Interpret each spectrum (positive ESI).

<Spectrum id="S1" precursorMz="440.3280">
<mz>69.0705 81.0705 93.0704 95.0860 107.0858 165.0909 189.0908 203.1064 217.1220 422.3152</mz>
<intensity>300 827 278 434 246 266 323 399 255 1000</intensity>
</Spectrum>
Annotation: By mass alone: 107.0858 C8H11+, 95.0860 C7H11+, 93.0704 C7H9+, 81.0705 C6H9+, 69.0705 C5H9+. Formula: undetermined. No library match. Collision energy 27.5.

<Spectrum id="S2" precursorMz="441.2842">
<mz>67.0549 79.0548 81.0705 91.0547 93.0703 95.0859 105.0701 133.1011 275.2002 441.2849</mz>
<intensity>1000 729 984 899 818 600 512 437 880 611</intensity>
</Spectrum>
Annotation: Ion C24H41O7+, likely [M+H]+ of C24H40O7; structure open. Confidence 0.72. Collision energy 27.5.
Annotated peaks: 67.0549 = C5H7+; 79.0548 = C6H7+; 81.0705 = C6H9+; 91.0547 = C7H7+; 93.0703 = C7H9+; 95.0859 = C7H11+; 105.0701 = C8H9+; 133.1011 = C10H13+; 275.2002 = C18H27O2+ (C6H14O5 lost); 441.2849 = C24H41O7+ precursor

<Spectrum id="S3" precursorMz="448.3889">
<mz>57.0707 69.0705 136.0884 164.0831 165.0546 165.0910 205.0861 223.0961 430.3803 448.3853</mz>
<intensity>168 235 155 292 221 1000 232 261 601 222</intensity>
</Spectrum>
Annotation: Mass differences fit H2O to 430.3803. Formula candidates: C27H50N3O2+ (67% of fragment height). The first would be C27H49N3O2 as [M+H]+. Assuming C27H50N3O2+: assigned ions: 430.3803 C27H48N3O+, 165.0910 C10H13O2+, 69.0705 C5H9+, 57.0707 C4H9+. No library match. Collision energy 27.5.

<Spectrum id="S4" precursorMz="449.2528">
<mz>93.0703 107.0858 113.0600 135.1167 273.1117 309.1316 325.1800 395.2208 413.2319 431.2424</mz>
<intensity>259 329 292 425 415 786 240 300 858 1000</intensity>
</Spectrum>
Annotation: Ion C25H37O7+, likely [M+H]+ of C25H36O7; structure open. Confidence 0.80. Collision energy 27.5.
Annotated peaks: 93.0703 = C7H9+; 107.0858 = C8H11+; 113.0600 = C6H9O2+; 135.1167 = C10H15+; 273.1117 = C16H17O4+ (C9H20O3 lost); 395.2208 = C25H31O4+ (3 H2O lost); 413.2319 = C25H33O5+ (2 H2O lost); 431.2424 = C25H35O6+ (H2O lost)

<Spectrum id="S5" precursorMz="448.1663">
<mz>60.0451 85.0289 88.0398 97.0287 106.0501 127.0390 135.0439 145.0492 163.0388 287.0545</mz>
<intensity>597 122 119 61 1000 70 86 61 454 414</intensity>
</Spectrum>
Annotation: By mass alone: 127.0390 C6H7O3+, 106.0501 C3H8NO3+, 97.0287 C5H5O2+, 88.0398 C3H6NO2+, 85.0289 C4H5O2+, 60.0451 C2H6NO+. Formula: undetermined. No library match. Collision energy 27.5.

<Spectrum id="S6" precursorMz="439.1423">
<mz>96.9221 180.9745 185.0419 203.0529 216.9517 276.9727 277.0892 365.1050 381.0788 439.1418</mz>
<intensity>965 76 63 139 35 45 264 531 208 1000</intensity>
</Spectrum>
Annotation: Ion C15H28NaO13+, likely [M+Na]+ of C15H28O13; structure open. Collision energy 27.5.

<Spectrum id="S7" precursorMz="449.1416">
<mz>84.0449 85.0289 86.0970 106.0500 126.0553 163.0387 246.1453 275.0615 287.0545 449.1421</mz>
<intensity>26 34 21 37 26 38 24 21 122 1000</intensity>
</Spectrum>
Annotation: By mass alone: 126.0553 C6H8NO2+, 106.0500 C3H8NO3+, 86.0970 C5H12N+, 85.0289 C4H5O2+, 84.0449 C4H6NO+. Often a marker: 86.0970 (leucine or isoleucine immonium), 84.0449 (glutamate or glutamine fragment); isomers are possible. Formula: undetermined. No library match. Collision energy 27.5.

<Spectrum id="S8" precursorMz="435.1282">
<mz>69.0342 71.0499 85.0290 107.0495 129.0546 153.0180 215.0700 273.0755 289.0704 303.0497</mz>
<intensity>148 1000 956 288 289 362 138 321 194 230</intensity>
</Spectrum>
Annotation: [M+H]+ of C21H22O10; probably Engeletin, CC1OC(OC2C(=O)c3c(O)cc(O)cc3OC2c2ccc(O)cc2)C(O)C(O)C1O or a near isomer. Confidence 0.82. Collision energy 27.5.
Candidates for C21H22O10 [M+H]+, with the chance of each: Engeletin, CC1OC(OC2C(=O)c3c(O)cc(O)cc3OC2c2ccc(O)cc2)C(O)C(O)C1O: 0.33; none of these: 0.67
Annotated peaks: 69.0342 = C4H5O+; 71.0499 = C4H7O+; 85.0290 = C4H5O2+; 107.0495 = C7H7O+; 129.0546 = C6H9O3+; 153.0180 = C7H5O4+; 215.0700 = C13H11O3+; 273.0755 = C15H13O5+ (C6H10O5 lost); 289.0704 = C15H13O6+ (C6H10O4 lost); 303.0497 = C15H11O7+ (C6H12O3 lost)

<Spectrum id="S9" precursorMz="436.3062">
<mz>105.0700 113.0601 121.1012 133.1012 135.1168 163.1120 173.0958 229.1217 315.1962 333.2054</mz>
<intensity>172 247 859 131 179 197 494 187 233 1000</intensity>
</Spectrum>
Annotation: Ion C25H42NO5+, likely [M+NH4]+ of C25H38O5; structure open. Confidence 0.84. Collision energy 27.5.
Annotated peaks: 105.0700 = C8H9+; 113.0601 = C6H9O2+; 121.1012 = C9H13+; 133.1012 = C10H13+; 135.1168 = C10H15+; 163.1120 = C11H15O+; 173.0958 = C12H13O+; 229.1217 = C15H17O2+; 333.2054 = C20H29O4+ (C5H13NO lost)

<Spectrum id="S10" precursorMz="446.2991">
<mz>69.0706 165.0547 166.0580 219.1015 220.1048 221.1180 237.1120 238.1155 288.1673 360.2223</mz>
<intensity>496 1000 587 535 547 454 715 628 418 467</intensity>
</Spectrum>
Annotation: By mass alone: 69.0706 C5H9+. Formula: undetermined. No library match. Collision energy 27.5.

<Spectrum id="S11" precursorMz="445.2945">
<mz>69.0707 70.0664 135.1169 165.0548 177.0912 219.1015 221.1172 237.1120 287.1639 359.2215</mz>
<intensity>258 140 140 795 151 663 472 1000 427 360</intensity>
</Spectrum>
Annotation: By mass alone: 135.1169 C10H15+. Formula: undetermined. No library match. Collision energy 27.5.

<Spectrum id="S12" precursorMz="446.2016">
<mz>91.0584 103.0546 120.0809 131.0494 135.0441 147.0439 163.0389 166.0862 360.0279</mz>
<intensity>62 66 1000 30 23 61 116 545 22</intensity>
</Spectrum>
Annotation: Formula candidates: C20H32NO10+ (81% of fragment height). The first would be C20H28O10 as [M+NH4]+. Assuming C20H32NO10+: fragment formulas: 166.0862 C9H12NO2+, 163.0389 C9H7O3+, 147.0439 C9H7O2+, 103.0546 C8H7+. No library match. Collision energy 27.5.

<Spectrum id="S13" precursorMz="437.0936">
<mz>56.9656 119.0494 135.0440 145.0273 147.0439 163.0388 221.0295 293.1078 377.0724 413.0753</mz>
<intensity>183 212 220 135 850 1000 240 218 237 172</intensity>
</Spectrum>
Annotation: Mass differences fit C2H4O2 to 377.0724. Formula: undetermined. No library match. Collision energy 27.5.

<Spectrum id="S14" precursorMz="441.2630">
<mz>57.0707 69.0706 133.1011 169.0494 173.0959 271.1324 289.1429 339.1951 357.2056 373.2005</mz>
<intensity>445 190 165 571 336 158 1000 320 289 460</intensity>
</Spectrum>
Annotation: Tentative composition C27H37O5+. Confidence 0.89. Collision energy 27.5.
Annotated peaks: 57.0707 = C4H9+; 69.0706 = C5H9+; 133.1011 = C10H13+; 169.0494 = C8H9O4+; 173.0959 = C12H13O+; 271.1324 = C17H19O3+ (C10H18O2 lost); 289.1429 = C17H21O4+ (C10H16O lost); 339.1951 = C22H27O3+ (C5H10O2 lost); 357.2056 = C22H29O4+ (C5H8O lost); 373.2005 = C22H29O5+ (C5H8 lost)

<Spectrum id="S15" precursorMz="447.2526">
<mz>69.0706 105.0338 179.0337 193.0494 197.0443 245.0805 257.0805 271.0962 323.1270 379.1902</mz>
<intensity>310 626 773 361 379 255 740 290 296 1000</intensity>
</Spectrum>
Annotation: Mass differences fit C5H8 to 379.1902. Formula candidates: C29H35O4+ (94% of fragment height). Assuming C29H35O4+: assigned ions: 379.1902 C24H27O4+, 323.1270 C20H19O4+, 271.0962 C16H15O4+, 257.0805 C15H13O4+, 245.0805 C14H13O4+, 193.0494 C10H9O4+, 179.0337 C9H7O4+, 105.0338 C7H5O+, 69.0706 C5H9+. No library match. Collision energy 27.5.

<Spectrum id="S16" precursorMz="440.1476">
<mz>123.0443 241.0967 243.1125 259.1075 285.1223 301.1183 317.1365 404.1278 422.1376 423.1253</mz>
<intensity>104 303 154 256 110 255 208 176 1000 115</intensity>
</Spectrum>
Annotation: Ion C19H26N3O7S+, likely [M+H]+ of C19H25N3O7S; structure open. Confidence 0.80. Collision energy 27.5.
Annotated peaks: 123.0443 = C7H7O2+; 241.0967 = C14H13N2O2+ (C5H13NO5S lost); 243.1125 = C14H15N2O2+ (C5H11NO5S lost); 259.1075 = C14H15N2O3+ (C5H11NO4S lost); 301.1183 = C16H17N2O4+ (C3H9NO3S lost); 317.1365 = C16H19N3O4+•; 404.1278 = C19H22N3O5S+ (2 H2O lost); 422.1376 = C19H24N3O6S+ (H2O lost)

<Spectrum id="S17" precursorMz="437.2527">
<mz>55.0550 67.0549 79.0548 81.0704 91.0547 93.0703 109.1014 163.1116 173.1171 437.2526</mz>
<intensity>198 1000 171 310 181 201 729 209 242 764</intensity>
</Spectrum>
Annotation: Tentative composition C24H37O7+. Confidence 0.59. Collision energy 27.5.
Annotated peaks: 55.0550 = C4H7+; 67.0549 = C5H7+; 79.0548 = C6H7+; 81.0704 = C6H9+; 91.0547 = C7H7+; 93.0703 = C7H9+; 109.1014 = C8H13+; 163.1116 = C11H15O+; 173.1171 = C9H17O3+; 437.2526 = C24H37O7+ precursor

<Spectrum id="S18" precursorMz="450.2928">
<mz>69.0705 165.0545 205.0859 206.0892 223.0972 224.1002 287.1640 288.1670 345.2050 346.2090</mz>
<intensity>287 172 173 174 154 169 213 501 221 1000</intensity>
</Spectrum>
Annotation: By mass alone: 69.0705 C5H9+. Formula: undetermined. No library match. Collision energy 27.5.

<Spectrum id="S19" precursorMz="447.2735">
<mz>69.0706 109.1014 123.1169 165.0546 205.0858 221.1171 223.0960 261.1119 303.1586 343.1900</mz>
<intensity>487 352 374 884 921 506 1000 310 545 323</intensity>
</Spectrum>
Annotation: Ion C26H39O6+, likely [M+H]+ of C26H38O6; structure open. Confidence 0.72. Collision energy 27.5.
Candidates for C26H38O6 [M+H]+, with the chance of each: CC(C)=CCC1(C)C(=O)C(C(=O)C(C)C)=C(O)C(C2CC3(C(C)(C)O)CCC2(C)O3)=C1O: 0.28; none of these: 0.72
Annotated peaks: 69.0706 = C5H9+; 109.1014 = C8H13+; 123.1169 = C9H15+; 165.0546 = C9H9O3+; 205.0858 = C12H13O3+; 221.1171 = C13H17O3+; 223.0960 = C12H15O4+; 261.1119 = C15H17O4+ (C11H22O2 lost); 303.1586 = C18H23O4+ (C8H16O2 lost); 343.1900 = C21H27O4+ (C5H12O2 lost)

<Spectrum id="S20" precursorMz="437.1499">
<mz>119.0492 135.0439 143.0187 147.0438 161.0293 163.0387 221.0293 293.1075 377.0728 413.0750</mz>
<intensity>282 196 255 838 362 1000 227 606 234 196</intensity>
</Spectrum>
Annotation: Formula: undetermined. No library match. Collision energy 27.5.

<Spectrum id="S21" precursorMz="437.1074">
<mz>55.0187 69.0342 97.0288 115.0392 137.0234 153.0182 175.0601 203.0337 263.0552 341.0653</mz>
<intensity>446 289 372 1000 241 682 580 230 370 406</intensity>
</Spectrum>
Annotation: Tentatively CC(=O)OC1COC(Oc2cc(O)cc(O)c2C(=O)c2cc(O)cc(O)c2)C(O)C1O or a related isomer (C20H20O11, [M+H]+). Confidence 0.51. Collision energy 27.5.
Annotated peaks: 55.0187 = C3H3O+; 69.0342 = C4H5O+; 97.0288 = C5H5O2+; 115.0392 = C5H7O3+; 137.0234 = C7H5O3+; 153.0182 = C7H5O4+; 175.0601 = C7H11O5+; 203.0337 = C11H7O4+; 263.0552 = C13H11O6+ (C7H10O5 lost); 341.0653 = C18H13O7+ (C2H8O4 lost)

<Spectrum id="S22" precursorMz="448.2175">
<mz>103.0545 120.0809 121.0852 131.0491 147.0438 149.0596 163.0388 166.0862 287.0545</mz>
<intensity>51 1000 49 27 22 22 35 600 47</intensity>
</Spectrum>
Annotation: By mass alone: 120.0809 C8H10N+, 103.0545 C8H7+. Often a marker: 120.0809 (phenylalanine immonium); isomers are possible. Formula: undetermined. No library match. Collision energy 27.5.

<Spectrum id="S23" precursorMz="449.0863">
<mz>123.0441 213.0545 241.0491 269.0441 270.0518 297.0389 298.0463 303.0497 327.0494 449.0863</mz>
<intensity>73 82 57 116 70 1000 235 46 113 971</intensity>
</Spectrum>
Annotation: [M+H]+ of C24H16O9, probably Mururin A, O=c1cc2oc3cc4c(c5oc(O)cc(c2cc1O)c35)CC(O)C(c1ccc(O)c(O)c1)O4. Confidence 0.77. Collision energy 27.5.
Candidates for C24H16O9 [M+H]+, with the chance of each: Mururin A, O=c1cc2oc3cc4c(c5oc(O)cc(c2cc1O)c35)CC(O)C(c1ccc(O)c(O)c1)O4: 0.77; none of these: 0.23
Annotated peaks: 123.0441 = C7H7O2+; 213.0545 = C13H9O3+; 241.0491 = C14H9O4+; 269.0441 = C15H9O5+ (C9H8O4 lost); 297.0389 = C16H9O6+ (C8H8O3 lost); 298.0463 = C16H10O6+•; 303.0497 = C15H11O7+ (C9H6O2 lost); 327.0494 = C17H11O7+ (C7H6O2 lost); 449.0863 = C24H17O9+ precursor

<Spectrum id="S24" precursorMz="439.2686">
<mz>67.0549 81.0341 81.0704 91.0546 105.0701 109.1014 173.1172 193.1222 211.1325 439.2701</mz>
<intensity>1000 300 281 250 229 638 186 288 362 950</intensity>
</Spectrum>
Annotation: Ion C24H39O7+, likely [M+H]+ of C24H38O7; structure open. Confidence 0.75. Collision energy 27.5.
Annotated peaks: 67.0549 = C5H7+; 81.0341 = C5H5O+; 81.0704 = C6H9+; 91.0546 = C7H7+; 105.0701 = C8H9+; 109.1014 = C8H13+; 173.1172 = C9H17O3+; 193.1222 = C12H17O2+; 211.1325 = C12H19O3+; 439.2701 = C24H39O7+ precursor

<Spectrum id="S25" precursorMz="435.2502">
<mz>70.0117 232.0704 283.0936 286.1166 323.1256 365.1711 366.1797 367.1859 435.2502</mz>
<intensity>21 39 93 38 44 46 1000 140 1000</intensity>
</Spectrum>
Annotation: Tentative composition C26H36NaO4+. Confidence 0.60. Collision energy 27.5.
Annotated peaks: 283.0936 = C15H16NaO4+ (C11H20 lost); 323.1256 = C18H20NaO4+ (C8H16 lost); 366.1797 = C21H27NaO4+•; 435.2502 = C26H36NaO4+ precursor

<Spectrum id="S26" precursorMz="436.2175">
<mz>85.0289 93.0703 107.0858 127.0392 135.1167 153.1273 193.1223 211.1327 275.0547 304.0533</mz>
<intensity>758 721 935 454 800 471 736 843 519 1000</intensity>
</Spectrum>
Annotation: Ion C19H34NO10+, likely [M+NH4]+ of C19H30O10; structure open. Confidence 0.99. Collision energy 27.5.
Annotated peaks: 85.0289 = C4H5O2+; 93.0703 = C7H9+; 107.0858 = C8H11+; 127.0392 = C6H7O3+; 135.1167 = C10H15+; 153.1273 = C10H17O+; 193.1223 = C12H17O2+; 211.1327 = C12H19O3+

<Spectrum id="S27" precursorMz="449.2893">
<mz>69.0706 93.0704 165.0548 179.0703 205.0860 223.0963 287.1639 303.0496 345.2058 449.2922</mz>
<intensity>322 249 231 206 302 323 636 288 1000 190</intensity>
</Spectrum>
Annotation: Ion C26H41O6+, likely [M+H]+ of C26H40O6; structure open. Confidence 0.82. Collision energy 27.5.
Annotated peaks: 69.0706 = C5H9+; 93.0704 = C7H9+; 165.0548 = C9H9O3+; 179.0703 = C10H11O3+; 205.0860 = C12H13O3+; 223.0963 = C12H15O4+; 287.1639 = C18H23O3+ (C8H18O3 lost); 345.2058 = C21H29O4+ (C5H12O2 lost); 449.2922 = C26H41O6+ precursor

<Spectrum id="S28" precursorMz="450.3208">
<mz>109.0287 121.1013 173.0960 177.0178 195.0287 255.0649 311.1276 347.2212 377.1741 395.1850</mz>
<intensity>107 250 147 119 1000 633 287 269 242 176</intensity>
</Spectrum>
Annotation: Ion C26H44NO5+, likely [M+NH4]+ of C26H40O5; structure open. Confidence 0.78. Collision energy 27.5.
Annotated peaks: 109.0287 = C6H5O2+; 121.1013 = C9H13+; 173.0960 = C12H13O+; 177.0178 = C9H5O4+; 195.0287 = C9H7O5+; 347.2212 = C21H31O4+ (C5H13NO lost)

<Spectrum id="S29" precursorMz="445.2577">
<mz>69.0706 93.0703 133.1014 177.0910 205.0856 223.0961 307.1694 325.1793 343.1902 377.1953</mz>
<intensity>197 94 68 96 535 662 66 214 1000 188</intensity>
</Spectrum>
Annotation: Ion C26H37O6+, likely [M+H]+ of C26H36O6; structure open. Confidence 0.83. Collision energy 27.5.
Annotated peaks: 69.0706 = C5H9+; 93.0703 = C7H9+; 133.1014 = C10H13+; 177.0910 = C11H13O2+; 205.0856 = C12H13O3+; 223.0961 = C12H15O4+; 325.1793 = C21H25O3+ (C5H12O3 lost); 343.1902 = C21H27O4+ (C5H10O2 lost); 377.1953 = C21H29O6+ (C5H8 lost)

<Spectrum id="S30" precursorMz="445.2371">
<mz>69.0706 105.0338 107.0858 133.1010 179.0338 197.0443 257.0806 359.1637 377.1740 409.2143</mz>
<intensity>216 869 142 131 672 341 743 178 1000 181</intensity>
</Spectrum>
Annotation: Formula candidates: C29H33O4+ (86% of fragment height); C21H37N2O6S+ (97% of fragment height). Assuming C29H33O4+: fragments: 377.1740 C24H25O4+, 359.1637 C24H23O3+, 257.0806 C15H13O4+, 179.0338 C9H7O4+, 133.1010 C10H13+, 107.0858 C8H11+, 105.0338 C7H5O+, 69.0706 C5H9+. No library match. Collision energy 27.5.

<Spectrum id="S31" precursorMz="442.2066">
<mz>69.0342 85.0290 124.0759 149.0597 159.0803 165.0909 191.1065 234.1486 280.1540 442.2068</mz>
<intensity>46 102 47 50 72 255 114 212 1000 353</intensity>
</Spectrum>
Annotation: Ion C21H32NO9+, likely [M+H]+ of C21H31NO9; structure open. Confidence 0.81. Collision energy 27.5.
Annotated peaks: 69.0342 = C4H5O+; 85.0290 = C4H5O2+; 124.0759 = C7H10NO+; 149.0597 = C9H9O2+; 159.0803 = C11H11O+; 165.0909 = C10H13O2+; 191.1065 = C12H15O2+; 234.1486 = C14H20NO2+; 280.1540 = C15H22NO4+ (C6H10O5 lost); 442.2068 = C21H32NO9+ precursor

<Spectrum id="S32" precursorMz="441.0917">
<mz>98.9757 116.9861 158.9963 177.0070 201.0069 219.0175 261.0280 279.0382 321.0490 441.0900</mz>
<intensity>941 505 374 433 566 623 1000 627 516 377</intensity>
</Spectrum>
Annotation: Likely metal adduct ion. Confidence 0.61. Collision energy 27.5.

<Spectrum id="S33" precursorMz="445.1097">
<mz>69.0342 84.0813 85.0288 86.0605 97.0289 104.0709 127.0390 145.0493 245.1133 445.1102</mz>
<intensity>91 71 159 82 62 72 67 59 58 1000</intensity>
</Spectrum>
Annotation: By mass alone: 127.0390 C6H7O3+, 104.0709 C4H10NO2+, 97.0289 C5H5O2+, 86.0605 C4H8NO+, 85.0288 C4H5O2+, 84.0813 C5H10N+, 69.0342 C4H5O+. Often a marker: 84.0813 (lysine or pipecolate immonium); isomers are possible. Formula candidates: C18H25N2O7S2+ (91% of fragment height). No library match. Collision energy 27.5.

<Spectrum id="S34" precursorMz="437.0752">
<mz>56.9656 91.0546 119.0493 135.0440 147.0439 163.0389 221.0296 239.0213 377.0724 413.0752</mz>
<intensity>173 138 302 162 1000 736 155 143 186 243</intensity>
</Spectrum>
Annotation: By mass alone: 91.0546 C7H7+. Formula candidates: C17H17N4O8S+ (85% of fragment height). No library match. Collision energy 27.5.

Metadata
Organism listed for the study: Hypericum longistylum
Instrument: Q Exactive
Project: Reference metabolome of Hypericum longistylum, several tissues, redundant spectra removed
